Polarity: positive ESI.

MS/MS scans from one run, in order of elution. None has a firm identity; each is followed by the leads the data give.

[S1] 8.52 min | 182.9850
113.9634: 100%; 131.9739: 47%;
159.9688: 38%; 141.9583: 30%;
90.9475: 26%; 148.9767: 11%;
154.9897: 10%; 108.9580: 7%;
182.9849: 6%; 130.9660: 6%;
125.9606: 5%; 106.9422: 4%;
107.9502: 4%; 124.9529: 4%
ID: Reads as iron adduct ion (FeC5H7N2O2+). (p = 0.91)

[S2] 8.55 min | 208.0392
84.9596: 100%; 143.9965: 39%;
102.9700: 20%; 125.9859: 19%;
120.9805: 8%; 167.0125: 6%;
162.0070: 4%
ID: Reads as calcium adduct ion (CaC7H10N3O2+). (p = 0.80)

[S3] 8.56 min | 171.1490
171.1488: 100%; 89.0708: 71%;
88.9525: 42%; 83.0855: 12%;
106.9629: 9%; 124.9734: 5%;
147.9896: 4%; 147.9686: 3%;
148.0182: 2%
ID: Likely formula C9H18N2O ([M+H]+, ion C9H19N2O+). (p = 0.83).
Peak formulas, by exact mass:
  m/z 83.0855 C6H11+ (C3H8N2O lost)
  m/z 89.0708 C3H9N2O+ (C6H10 lost)
  m/z 171.1488 precursor

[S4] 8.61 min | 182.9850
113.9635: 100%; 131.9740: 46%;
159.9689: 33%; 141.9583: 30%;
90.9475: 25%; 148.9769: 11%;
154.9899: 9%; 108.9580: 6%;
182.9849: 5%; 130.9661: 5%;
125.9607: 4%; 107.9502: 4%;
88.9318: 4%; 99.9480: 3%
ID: Reads as iron adduct ion (FeC5H7N2O2+). (p = 0.91)

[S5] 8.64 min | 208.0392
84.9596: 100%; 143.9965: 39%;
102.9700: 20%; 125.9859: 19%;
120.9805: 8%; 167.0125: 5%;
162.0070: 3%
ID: Reads as calcium adduct ion (CaC7H10N3O2+). (p = 0.80)

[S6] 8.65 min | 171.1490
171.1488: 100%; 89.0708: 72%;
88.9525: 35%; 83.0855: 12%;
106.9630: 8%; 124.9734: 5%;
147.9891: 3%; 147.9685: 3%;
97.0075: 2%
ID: Likely formula C9H18N2O ([M+H]+, ion C9H19N2O+). (p = 0.82).
Peak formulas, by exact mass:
  m/z 83.0855 C6H11+ (C3H8N2O lost)
  m/z 89.0708 C3H9N2O+ (C6H10 lost)
  m/z 171.1488 precursor

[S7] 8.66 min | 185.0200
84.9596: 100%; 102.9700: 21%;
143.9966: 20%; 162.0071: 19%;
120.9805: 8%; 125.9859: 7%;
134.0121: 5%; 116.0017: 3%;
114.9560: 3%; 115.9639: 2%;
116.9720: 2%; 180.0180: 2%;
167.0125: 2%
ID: Likely inorganic or metal-containing ion. (p = 0.80)

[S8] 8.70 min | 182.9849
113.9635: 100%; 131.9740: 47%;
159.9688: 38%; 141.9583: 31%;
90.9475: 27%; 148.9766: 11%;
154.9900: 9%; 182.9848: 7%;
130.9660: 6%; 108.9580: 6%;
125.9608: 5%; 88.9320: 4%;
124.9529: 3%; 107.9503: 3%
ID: Reads as iron adduct ion (FeC5H7N2O2+). (p = 0.91)

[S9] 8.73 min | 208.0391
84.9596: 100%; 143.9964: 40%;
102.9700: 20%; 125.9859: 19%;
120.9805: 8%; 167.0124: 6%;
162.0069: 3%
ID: Reads as calcium adduct ion (CaC7H10N3O2+). (p = 0.80)

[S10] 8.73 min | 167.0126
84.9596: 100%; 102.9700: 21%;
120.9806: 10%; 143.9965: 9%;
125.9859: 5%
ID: Likely inorganic or metal-containing ion. (p = 0.80)

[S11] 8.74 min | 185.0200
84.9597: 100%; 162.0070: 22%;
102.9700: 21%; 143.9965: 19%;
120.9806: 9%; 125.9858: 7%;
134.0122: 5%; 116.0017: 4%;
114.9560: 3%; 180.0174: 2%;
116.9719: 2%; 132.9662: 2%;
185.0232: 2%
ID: Likely inorganic or metal-containing ion. (p = 0.80)

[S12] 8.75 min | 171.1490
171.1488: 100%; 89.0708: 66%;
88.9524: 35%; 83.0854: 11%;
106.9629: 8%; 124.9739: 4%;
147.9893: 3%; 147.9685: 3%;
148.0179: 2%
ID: Likely formula C9H18N2O ([M+H]+, ion C9H19N2O+). (p = 0.82).
Peak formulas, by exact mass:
  m/z 83.0854 C6H11+ (C3H8N2O lost)
  m/z 89.0708 C3H9N2O+ (C6H10 lost)
  m/z 171.1488 precursor

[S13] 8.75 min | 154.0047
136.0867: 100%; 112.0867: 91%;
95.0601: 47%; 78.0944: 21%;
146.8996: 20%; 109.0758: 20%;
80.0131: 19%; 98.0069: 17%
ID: No confident formula. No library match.

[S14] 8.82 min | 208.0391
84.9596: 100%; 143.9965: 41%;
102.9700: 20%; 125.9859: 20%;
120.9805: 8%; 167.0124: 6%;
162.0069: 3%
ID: Reads as calcium adduct ion (CaC7H10N3O2+). (p = 0.80)

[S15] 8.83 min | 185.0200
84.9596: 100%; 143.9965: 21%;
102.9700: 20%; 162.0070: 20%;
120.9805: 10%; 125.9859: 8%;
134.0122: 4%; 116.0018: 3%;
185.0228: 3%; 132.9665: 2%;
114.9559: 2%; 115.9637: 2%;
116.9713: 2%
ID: Likely inorganic or metal-containing ion. (p = 0.80)

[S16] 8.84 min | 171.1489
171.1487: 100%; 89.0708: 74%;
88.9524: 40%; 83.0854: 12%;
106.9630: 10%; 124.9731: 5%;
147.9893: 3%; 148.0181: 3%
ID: Likely formula C9H18N2O ([M+H]+, ion C9H19N2O+). (p = 0.82).
Peak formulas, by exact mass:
  m/z 83.0854 C6H11+ (C3H8N2O lost)
  m/z 89.0708 C3H9N2O+ (C6H10 lost)
  m/z 171.1487 precursor

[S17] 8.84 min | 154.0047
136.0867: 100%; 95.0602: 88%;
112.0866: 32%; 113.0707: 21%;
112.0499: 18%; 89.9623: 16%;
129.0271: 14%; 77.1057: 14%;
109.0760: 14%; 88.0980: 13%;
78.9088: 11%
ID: No confident formula. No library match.

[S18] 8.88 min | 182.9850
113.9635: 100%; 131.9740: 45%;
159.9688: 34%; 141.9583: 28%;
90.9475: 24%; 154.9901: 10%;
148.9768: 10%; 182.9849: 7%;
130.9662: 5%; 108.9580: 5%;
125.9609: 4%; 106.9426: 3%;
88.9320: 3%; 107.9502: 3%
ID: Reads as iron adduct ion (FeC5H7N2O2+). (p = 0.91)

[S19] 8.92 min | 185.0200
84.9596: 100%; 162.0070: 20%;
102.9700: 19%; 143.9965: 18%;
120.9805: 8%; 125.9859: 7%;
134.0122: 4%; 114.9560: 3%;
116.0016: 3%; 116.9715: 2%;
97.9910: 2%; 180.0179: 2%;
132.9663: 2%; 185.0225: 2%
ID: Likely inorganic or metal-containing ion. (p = 0.80)

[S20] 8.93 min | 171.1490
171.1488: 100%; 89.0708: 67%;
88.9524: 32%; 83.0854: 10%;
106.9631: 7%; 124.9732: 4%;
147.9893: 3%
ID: Likely formula C9H18N2O ([M+H]+, ion C9H19N2O+). (p = 0.82).
Peak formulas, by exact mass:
  m/z 83.0854 C6H11+ (C3H8N2O lost)
  m/z 89.0708 C3H9N2O+ (C6H10 lost)
  m/z 171.1488 precursor

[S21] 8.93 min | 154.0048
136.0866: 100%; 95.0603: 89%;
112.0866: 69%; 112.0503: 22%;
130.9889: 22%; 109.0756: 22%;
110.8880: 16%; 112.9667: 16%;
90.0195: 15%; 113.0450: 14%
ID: No confident formula. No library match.

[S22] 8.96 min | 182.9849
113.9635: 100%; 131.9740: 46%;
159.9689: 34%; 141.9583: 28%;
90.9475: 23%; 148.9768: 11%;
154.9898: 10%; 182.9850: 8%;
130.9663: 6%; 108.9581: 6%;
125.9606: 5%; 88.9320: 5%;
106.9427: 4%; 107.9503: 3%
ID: Reads as iron adduct ion (FeC5H7N2O2+). (p = 0.91)

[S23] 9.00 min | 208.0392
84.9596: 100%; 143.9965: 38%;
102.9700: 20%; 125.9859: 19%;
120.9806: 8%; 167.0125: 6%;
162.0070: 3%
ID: Reads as calcium adduct ion (CaC7H10N3O2+). (p = 0.80)

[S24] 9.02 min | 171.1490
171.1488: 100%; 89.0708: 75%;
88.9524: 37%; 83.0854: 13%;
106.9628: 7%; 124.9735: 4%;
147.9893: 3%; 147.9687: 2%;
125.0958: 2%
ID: Likely formula C9H18N2O ([M+H]+, ion C9H19N2O+). (p = 0.82).
Peak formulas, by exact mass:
  m/z 83.0854 C6H11+ (C3H8N2O lost)
  m/z 89.0708 C3H9N2O+ (C6H10 lost)
  m/z 171.1488 precursor

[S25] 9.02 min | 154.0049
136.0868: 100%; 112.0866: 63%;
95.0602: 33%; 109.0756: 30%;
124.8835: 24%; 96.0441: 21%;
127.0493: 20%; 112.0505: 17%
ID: No confident formula. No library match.

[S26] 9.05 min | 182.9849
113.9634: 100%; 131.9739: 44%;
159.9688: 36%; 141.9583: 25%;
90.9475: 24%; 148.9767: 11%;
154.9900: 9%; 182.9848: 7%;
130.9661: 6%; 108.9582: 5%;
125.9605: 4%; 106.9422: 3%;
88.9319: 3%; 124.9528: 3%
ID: Reads as iron adduct ion (FeC5H7N2O2+). (p = 0.91)

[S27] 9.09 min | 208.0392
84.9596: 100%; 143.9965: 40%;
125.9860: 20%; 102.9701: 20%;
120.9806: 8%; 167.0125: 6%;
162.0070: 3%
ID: Reads as calcium adduct ion (CaC7H10N3O2+). (p = 0.80)

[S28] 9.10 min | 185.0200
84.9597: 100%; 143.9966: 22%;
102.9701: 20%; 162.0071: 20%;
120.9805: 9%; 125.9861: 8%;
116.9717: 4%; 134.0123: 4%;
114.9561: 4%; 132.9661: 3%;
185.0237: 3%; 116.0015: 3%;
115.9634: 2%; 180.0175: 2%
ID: Likely inorganic or metal-containing ion. (p = 0.80)

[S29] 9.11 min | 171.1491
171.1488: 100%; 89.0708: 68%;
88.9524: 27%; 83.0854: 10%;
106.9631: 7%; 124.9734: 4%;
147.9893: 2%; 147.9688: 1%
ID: Likely formula C9H18N2O ([M+H]+, ion C9H19N2O+). (p = 0.82).
Peak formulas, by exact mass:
  m/z 83.0854 C6H11+ (C3H8N2O lost)
  m/z 89.0708 C3H9N2O+ (C6H10 lost)
  m/z 171.1488 precursor
